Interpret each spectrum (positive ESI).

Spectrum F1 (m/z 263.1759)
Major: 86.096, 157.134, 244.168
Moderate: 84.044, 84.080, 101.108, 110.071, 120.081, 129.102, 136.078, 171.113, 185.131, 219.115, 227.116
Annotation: Small ions: 157.134 C8H17N2O+, 120.081 C8H10N+, 101.108 C5H13N2+, 86.096 C5H12N+, 84.080 C5H10N+, 84.044 C4H6NO+. It comes off at 40 s.

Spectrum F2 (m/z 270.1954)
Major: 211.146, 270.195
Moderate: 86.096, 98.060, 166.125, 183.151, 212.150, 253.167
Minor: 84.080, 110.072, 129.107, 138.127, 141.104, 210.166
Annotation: Neutral losses: NH3 to 253.167. Small ions: 86.096 C5H12N+, 84.080 C5H10N+. It comes off at 41 s.

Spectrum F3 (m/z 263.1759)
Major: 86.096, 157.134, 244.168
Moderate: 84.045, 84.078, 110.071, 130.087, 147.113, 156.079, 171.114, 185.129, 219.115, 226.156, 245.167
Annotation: Neutral losses: C6H6 to 185.129. Small ions: 157.134 C8H17N2O+, 130.087 C6H12NO2+, 86.096 C5H12N+, 84.045 C4H6NO+. It comes off at 41 s.

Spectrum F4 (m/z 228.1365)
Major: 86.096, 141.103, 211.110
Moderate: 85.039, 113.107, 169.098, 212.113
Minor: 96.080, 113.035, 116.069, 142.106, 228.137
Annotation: Ion C10H18N3O3+, likely [M+H]+ of C10H17N3O3; structure open. It comes off at 41 s.

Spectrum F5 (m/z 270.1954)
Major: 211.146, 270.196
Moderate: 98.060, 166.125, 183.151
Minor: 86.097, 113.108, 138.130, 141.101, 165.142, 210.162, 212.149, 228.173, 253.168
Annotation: Neutral losses: NH3 to 253.168. Small ions: 113.108 C6H13N2+, 86.097 C5H12N+. It comes off at 42 s.

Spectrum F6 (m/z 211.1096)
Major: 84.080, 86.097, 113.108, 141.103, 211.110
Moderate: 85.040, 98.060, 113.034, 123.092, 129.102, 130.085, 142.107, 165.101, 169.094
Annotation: Small ions: 141.103 C7H13N2O+, 123.092 C7H11N2+, 113.108 C6H13N2+, 86.097 C5H12N+, 85.040 C3H5N2O+. Tentative formulas, best first: C10H15N2O3+ (72% of fragment height). It comes off at 42 s.

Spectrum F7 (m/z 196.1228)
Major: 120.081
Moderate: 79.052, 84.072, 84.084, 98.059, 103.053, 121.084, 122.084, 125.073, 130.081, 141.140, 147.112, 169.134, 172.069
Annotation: Unassigned. It comes off at 42 s.

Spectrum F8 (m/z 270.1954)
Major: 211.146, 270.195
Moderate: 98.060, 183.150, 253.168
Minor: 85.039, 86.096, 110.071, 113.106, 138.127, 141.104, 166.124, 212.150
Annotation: Neutral losses: NH3 to 253.168. Small ions: 138.127 C9H16N+, 86.096 C5H12N+. It comes off at 42 s.

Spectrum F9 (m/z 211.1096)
Major: 84.080 [C5H10N+ loss of C5H5NO3], 85.040 [C3H5N2O+ loss of C7H10O2], 86.096 [C5H12N+ loss of C5H3NO3], 129.102 [C6H13N2O+ loss of C4H2O2], 141.102 [C7H13N2O+ loss of C3H2O2], 169.099, 211.108 [precursor]
Moderate: 113.036, 113.106 [C6H13N2+ loss of C4H2O3], 136.074 [C8H10NO+ loss of C2H5NO2], 147.113, 154.071, 177.106, 183.153
Annotation: Tentative composition C10H15N2O3+. It comes off at 42 s.

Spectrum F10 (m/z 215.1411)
Major: 141.101 [C7H13N2O+ loss of C3H6O2], 169.133 [C9H17N2O+ loss of CH2O2], 197.129 [C10H17N2O2+ loss of H2O], 215.141
Moderate: 84.082, 85.035, 86.096 [C5H12N+ loss of C5H7NO3], 87.098, 114.091 [C6H12NO+ loss of C4H7NO2], 120.054, 126.132, 141.139 [C8H17N2+ loss of C2H2O3], 187.151, 198.134
Annotation: Ion C10H19N2O3+, likely [M+H]+ of C10H18N2O3; structure open. A better scan would help confirm this. It comes off at 44 s.
Structure candidates for C10H18N2O3 [M+H]+, most likely first: 18% CC(C)CC1NC(=O)C(C(C)O)NC1=O | 8% 3-butan-2-yl-6-(1-hydroxyethyl)piperazine-2,5-dione, CCC(C)C1NC(=O)C(C(C)O)NC1=O (in silico) | 3% CC(C)CC1NC(C(C)C(=O)O)NC1=O | 71% something else

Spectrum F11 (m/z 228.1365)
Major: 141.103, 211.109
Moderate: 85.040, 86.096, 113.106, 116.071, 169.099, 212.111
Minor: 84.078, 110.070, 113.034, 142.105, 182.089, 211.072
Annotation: Ion C10H18N3O3+, likely [M+H]+ of C10H17N3O3; structure open. It comes off at 45 s.

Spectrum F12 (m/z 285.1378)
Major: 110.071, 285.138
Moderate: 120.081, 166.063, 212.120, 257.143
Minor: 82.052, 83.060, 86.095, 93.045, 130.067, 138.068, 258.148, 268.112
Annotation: Neutral losses: CO to 257.143. Tentative formulas, best first: C12H21N4O2S+ (88% of fragment height); C17H18FN2O+ (88% of fragment height). The first would be C12H20N4O2S as [M+H]+. Under C12H21N4O2S+: assigned ions: 268.112 C12H18N3O2S+, 257.143 C11H21N4OS+, 212.120 C10H18N3S+, 166.063 C4H12N3O2S+, 120.081 C8H10N+, 110.071 C5H8N3+, 86.095 C5H12N+, 83.060 C4H7N2+. It comes off at 47 s.

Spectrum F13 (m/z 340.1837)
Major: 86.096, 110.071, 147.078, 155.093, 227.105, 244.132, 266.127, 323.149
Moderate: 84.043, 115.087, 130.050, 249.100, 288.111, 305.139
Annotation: Small ions: 115.087 C5H11N2O+, 86.096 C5H12N+. It comes off at 48 s.

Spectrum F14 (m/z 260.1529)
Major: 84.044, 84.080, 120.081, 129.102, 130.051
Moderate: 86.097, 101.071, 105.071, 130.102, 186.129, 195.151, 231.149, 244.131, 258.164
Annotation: Small ions: 101.071 C4H9N2O+, 86.097 C5H12N+, 84.080 C5H10N+. It comes off at 48 s.

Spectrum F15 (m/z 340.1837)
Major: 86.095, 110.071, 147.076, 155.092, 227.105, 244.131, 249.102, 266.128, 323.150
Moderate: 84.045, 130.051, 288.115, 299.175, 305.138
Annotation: Small ions: 86.095 C5H12N+, 84.045 C4H6NO+. It comes off at 49 s.

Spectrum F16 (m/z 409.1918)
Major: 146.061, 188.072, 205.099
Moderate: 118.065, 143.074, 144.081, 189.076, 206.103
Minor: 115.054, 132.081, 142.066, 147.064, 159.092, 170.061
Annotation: The ion is C22H25N4O4+. It comes off at 50 s.

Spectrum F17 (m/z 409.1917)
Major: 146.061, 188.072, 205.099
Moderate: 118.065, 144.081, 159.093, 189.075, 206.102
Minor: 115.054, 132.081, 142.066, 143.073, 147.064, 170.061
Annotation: The ion is C22H25N4O4+. It comes off at 50 s.

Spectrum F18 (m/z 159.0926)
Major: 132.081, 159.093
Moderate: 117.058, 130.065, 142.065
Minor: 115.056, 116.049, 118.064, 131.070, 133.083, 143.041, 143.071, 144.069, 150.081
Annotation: Neutral losses: NH3 to 142.065, HCN to 132.081. Tentative formulas, best first: C10H11N2+ (59% of fragment height). The first would be C10H10N2 as [M+H]+. Under C10H11N2+: main product ions: 142.065 C10H8N+, 132.081 C9H10N+, 130.065 C9H8N+, 118.064 C8H8N+, 116.049 C8H6N+. It comes off at 51 s.

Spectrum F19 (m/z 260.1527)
Major: 84.043 [C4H6NO+ loss of C9H12N4], 84.081 [C5H10N+ loss of C8H8N4O], 129.103 [C6H13N2O+ loss of C7H5N3], 130.050
Moderate: 86.096 [C5H12N+ loss of C8H6N4O], 120.082, 139.087 [C7H11N2O+ loss of C6H7N3], 181.132, 195.150, 196.154, 227.104, 231.149, 244.166, 258.167
Annotation: Tentative composition C13H18N5O+. This spectrum alone may not be enough to confirm it. It comes off at 51 s.
Structure candidates for C13H17N5O [M+H]+, most likely first: 31% 1,N6-Hydroxy-epoxyoctenal-adenine, CCCCCC(O)c1cnc2c3[nH]cnc3ncn12 | 69% something else

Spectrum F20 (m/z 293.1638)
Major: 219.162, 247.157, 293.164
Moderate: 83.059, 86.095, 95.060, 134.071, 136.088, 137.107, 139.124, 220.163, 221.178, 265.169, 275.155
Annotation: Neutral losses: CO to 265.169, CH2O2 to 247.157, C2H2O3 to 219.162. Tentative formulas, best first: C11H25N4O3S+ (97% of fragment height). The first would be C11H24N4O3S as [M+H]+. Under C11H25N4O3S+: fragment formulas: 275.155 C11H23N4O2S+, 265.169 C10H25N4O2S+, 247.157 C10H23N4OS+, 221.178 C9H25N4S+, 219.162 C9H23N4S+, 139.124 C8H15N2+, 137.107 C8H13N2+, 134.071 C7H8N3+, 95.060 C5H7N2+, 86.095 C5H12N+, 83.059 C4H7N2+. It comes off at 51 s.

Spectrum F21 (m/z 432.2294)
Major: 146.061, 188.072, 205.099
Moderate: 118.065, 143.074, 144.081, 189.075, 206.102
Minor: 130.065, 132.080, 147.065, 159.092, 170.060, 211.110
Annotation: The ion is C21H30N5O5+. It comes off at 51 s.

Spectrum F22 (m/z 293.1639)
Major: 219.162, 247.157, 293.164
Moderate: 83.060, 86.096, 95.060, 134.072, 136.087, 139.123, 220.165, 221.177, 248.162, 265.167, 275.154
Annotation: Neutral losses: CO to 265.167, CH2O2 to 247.157, C2H2O3 to 219.162. Tentative formulas, best first: C11H25N4O3S+ (96% of fragment height). The first would be C11H24N4O3S as [M+H]+. Under C11H25N4O3S+: fragment formulas: 275.154 C11H23N4O2S+, 265.167 C10H25N4O2S+, 247.157 C10H23N4OS+, 221.177 C9H25N4S+, 219.162 C9H23N4S+, 139.123 C8H15N2+, 136.087 C7H10N3+, 95.060 C5H7N2+, 86.096 C5H12N+, 83.060 C4H7N2+. It comes off at 52 s.

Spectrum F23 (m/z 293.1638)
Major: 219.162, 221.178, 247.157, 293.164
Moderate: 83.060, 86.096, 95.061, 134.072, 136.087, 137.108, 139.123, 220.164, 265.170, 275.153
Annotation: Neutral losses: H2O to 275.153, CH2O2 to 247.157, C2H2O3 to 219.162. Tentative formulas, best first: C11H25N4O3S+ (97% of fragment height). The first would be C11H24N4O3S as [M+H]+. Under C11H25N4O3S+: main product ions: 275.153 C11H23N4O2S+, 265.170 C10H25N4O2S+, 247.157 C10H23N4OS+, 221.178 C9H25N4S+, 219.162 C9H23N4S+, 139.123 C8H15N2+, 137.108 C8H13N2+, 136.087 C7H10N3+, 95.061 C5H7N2+, 86.096 C5H12N+, 83.060 C4H7N2+. It comes off at 53 s.

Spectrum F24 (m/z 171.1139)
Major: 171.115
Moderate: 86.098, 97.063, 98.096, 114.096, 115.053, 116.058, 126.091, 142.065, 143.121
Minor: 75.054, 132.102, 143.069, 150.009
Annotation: Neutral losses: CH3NO to 126.091. Small ions: 98.096 C6H12N+. It comes off at 53 s.

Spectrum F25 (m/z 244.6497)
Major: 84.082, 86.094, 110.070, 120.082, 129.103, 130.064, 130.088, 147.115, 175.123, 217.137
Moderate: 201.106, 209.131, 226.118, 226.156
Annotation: Unknown. It comes off at 53 s.

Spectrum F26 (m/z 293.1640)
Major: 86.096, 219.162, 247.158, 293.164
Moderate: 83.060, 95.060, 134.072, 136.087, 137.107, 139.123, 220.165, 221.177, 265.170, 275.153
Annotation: Neutral losses: H2O to 275.153, CH2O2 to 247.158, C2H2O3 to 219.162. Tentative formulas, best first: C11H25N4O3S+ (96% of fragment height). The first would be C11H24N4O3S as [M+H]+. Under C11H25N4O3S+: fragment formulas: 275.153 C11H23N4O2S+, 265.170 C10H25N4O2S+, 247.158 C10H23N4OS+, 221.177 C9H25N4S+, 219.162 C9H23N4S+, 139.123 C8H15N2+, 137.107 C8H13N2+, 136.087 C7H10N3+, 95.060 C5H7N2+, 86.096 C5H12N+, 83.060 C4H7N2+. It comes off at 54 s.

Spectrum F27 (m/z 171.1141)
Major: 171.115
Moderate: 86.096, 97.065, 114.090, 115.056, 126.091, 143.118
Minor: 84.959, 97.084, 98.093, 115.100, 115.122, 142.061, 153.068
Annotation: Neutral losses: CO to 143.118, CH3NO to 126.091. Small ions: 86.096 C5H12N+. It comes off at 54 s.

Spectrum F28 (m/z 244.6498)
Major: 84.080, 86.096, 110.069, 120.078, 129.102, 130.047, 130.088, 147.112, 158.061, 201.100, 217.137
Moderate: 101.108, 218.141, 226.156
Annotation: No annotation. It comes off at 54 s.

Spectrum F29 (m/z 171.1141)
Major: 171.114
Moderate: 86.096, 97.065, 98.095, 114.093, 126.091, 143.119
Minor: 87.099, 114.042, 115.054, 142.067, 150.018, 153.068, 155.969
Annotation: Neutral losses: CO to 143.119, CH3NO to 126.091. Small ions: 86.096 C5H12N+. Tentative formulas, best first: C8H15N2O2+ (39% of fragment height). It comes off at 55 s.

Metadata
Organism or sample type: Escherichia coli
Mass spectrometer: maXis 4G
Extract: solid-phase extraction, methanol eluate
Medium: tryptic soy broth
Material: culture supernatant
Title: AMG Bloom Attack
Accession: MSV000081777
